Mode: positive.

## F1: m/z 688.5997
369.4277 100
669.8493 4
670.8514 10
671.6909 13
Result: Best ion formula, uncertain: C47H78NO2+. A better scan would help confirm this. Much of the strong signal is not assigned to this ion. Retention 71.0 min.

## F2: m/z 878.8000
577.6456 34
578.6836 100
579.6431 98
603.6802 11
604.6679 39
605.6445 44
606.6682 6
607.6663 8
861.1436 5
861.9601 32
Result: Best ion formula, uncertain: C55H106NO6+. The selected precursor is its M+2 isotope peak. (p = 0.61). Retention 71.1 min.

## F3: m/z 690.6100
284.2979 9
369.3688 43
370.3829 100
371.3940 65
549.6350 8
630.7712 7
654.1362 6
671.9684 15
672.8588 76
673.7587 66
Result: Best ion formula, uncertain: C47H78NO2+. The selected precursor is its M+2 isotope peak. Retention 71.1 min.

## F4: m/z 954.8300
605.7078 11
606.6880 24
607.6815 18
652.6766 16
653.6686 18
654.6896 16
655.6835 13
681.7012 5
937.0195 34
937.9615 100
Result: Best ion formula, uncertain: C61H110NO6+. The selected precursor is its M+2 isotope peak. Retention 71.1 min.

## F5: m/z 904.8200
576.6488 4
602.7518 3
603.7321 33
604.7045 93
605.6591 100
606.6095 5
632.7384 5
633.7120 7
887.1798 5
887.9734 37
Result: Ion formula C57H108NO6+; adduct and structure open. The selected precursor is its M+2 isotope peak. Retention 71.1 min.

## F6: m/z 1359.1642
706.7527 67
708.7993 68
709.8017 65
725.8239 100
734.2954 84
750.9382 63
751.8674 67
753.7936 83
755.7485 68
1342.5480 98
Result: Best ion formula, uncertain: C94H152NO4+. Another ion of the same compound would help confirm this. Much of the strong signal is not assigned to this ion. Retention 71.2 min.

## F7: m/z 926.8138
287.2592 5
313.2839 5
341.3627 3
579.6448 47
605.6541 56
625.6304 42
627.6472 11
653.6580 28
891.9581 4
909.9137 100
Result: Best ion formula, uncertain: C59H108NO6+. A better scan would help confirm this. (p = 0.80). Retention 71.2 min.
Peak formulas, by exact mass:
- 287.2592 C17H35O3+
- 579.6448 C40H83O+
- 605.6541 C42H85O+
- 625.6304 C44H81O+
- 627.6472 C44H83O+
- 653.6580 C46H85O+

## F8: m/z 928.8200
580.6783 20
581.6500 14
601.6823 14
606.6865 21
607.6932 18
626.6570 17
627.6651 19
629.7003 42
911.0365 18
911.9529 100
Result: Best ion formula, uncertain: C59H108NO6+. The selected precursor is its M+2 isotope peak. Retention 71.2 min.

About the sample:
Organism: Homo sapiens
Mass spectrometer: LTQ Orbitrap Velos
Preparation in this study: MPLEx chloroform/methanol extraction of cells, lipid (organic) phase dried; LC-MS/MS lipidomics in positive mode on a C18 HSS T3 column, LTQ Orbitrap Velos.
Run details: method: lipidomics LC-MS/MS, HSST3 column, positive mode; material: primary lung fibroblasts; time: 24 h; treatment: icMERS-CoV infection
Dataset: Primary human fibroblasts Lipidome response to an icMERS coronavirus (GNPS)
